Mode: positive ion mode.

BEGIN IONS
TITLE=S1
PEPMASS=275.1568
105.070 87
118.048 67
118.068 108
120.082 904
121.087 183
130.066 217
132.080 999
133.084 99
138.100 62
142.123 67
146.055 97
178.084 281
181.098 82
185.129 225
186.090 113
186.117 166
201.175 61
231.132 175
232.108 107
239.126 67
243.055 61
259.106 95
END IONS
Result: By mass alone: 118.048 C4H8NO3+. Elutes at 523 s.

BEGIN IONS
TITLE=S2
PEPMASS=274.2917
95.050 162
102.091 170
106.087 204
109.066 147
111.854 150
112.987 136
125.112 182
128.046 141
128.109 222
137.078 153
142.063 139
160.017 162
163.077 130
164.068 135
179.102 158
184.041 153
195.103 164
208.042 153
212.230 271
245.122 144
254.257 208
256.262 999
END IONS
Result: No annotation. Elutes at 572 s.

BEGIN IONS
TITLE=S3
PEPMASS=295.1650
103.055 128 C8H7+
110.073 38
115.045 43
120.081 999 C8H10N+
120.143 55
121.081 84
130.056 69
132.077 40
148.077 63 C9H10NO+
166.087 407 C9H12NO2+
168.101 49 C9H14NO2+
179.117 40 C10H15N2O+
180.104 39
186.087 123
205.100 46
222.130 255
231.116 85
232.116 104
235.127 90
249.159 50 C14H21N2O2+ (CH2O2 lost)
268.167 60
277.126 56
END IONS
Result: Ion formula probably C15H23N2O4+. Likely class: Carboxylic acids and derivatives. Elutes at 581 s.

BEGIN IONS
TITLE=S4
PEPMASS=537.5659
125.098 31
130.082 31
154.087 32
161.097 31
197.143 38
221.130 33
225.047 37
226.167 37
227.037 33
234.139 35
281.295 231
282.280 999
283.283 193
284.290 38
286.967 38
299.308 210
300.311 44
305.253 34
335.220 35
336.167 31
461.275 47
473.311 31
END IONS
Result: Ranked ion formulas (unconfirmed): C35H73N2O+ (57% of fragment height). Elutes at 689 s.

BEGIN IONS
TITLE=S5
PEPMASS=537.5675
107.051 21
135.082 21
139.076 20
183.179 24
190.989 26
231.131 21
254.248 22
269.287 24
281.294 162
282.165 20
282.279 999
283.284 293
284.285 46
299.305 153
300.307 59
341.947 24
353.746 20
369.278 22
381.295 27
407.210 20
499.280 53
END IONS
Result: Ranked ion formulas (unconfirmed): C35H73N2O+ (60% of fragment height). Elutes at 757 s.

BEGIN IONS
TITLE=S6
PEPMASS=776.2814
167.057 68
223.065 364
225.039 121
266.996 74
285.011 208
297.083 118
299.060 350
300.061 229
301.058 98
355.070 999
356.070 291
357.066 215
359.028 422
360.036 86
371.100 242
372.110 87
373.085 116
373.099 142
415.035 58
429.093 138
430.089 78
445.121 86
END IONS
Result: Likely siloxane background ion. Elutes at 760 s.

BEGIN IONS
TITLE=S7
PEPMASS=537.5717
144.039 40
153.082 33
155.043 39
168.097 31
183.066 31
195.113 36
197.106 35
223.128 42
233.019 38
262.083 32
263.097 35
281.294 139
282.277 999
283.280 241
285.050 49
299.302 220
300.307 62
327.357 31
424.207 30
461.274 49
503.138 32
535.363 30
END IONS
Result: Ranked ion formulas (unconfirmed): C35H73N2O+ (32% of fragment height). Elutes at 788 s.

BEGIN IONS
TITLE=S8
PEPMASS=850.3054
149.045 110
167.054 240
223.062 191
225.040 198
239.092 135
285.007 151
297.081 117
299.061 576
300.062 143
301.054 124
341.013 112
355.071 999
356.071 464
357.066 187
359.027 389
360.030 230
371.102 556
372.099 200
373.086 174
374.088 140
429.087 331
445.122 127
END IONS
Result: Likely siloxane background ion. Elutes at 808 s.

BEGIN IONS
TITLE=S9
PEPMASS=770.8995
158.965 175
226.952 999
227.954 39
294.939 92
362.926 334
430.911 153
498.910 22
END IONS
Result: Likely salt cluster ion: C12H22O20P2Na8K+. Elutes at 851 s.

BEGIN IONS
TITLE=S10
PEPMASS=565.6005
121.103 132 C9H13+
141.087 74
193.081 78
195.089 79
250.142 82
252.140 71
254.946 73
281.295 179 C18H37N2+
282.279 891 C18H36NO+
282.724 73
283.290 95
299.306 217 C18H39N2O+
299.948 87
309.328 129 C20H41N2+
310.312 999 C20H40NO+
311.321 215
327.333 275
344.106 81
359.204 92
361.169 69
477.204 116
521.275 119
END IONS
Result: Likely formula C37H76N2O ([M+H]+, ion C37H77N2O+). A better scan would help confirm this. Elutes at 1172 s.

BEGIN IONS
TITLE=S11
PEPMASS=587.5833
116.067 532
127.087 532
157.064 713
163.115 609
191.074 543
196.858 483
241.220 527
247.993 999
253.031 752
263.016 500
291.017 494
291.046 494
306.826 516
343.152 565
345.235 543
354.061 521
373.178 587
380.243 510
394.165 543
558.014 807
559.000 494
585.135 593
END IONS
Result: Ion formula C37H76N2NaO+; adduct and structure open. Another ion of the same compound would help confirm this. Elutes at 1191 s.

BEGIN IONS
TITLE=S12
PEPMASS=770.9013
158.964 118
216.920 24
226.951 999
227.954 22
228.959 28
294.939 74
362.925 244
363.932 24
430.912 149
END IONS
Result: Likely salt cluster ion: C12H22O20P2Na8K+. Elutes at 1215 s.

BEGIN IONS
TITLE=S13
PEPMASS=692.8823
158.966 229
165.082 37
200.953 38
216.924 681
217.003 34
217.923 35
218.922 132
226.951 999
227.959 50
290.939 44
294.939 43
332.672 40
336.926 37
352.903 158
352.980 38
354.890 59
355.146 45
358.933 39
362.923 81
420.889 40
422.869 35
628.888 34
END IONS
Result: Likely inorganic or metal-containing ion. Elutes at 1221 s.

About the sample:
Species named by the depositors: Colostethus panamansis
MS platform: maXis
Study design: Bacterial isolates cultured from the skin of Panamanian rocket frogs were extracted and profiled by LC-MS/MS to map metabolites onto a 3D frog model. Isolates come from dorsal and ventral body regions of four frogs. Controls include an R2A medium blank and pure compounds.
Sample: medium: R2A broth; setting: ventral skin; extract: ethyl acetate
Project: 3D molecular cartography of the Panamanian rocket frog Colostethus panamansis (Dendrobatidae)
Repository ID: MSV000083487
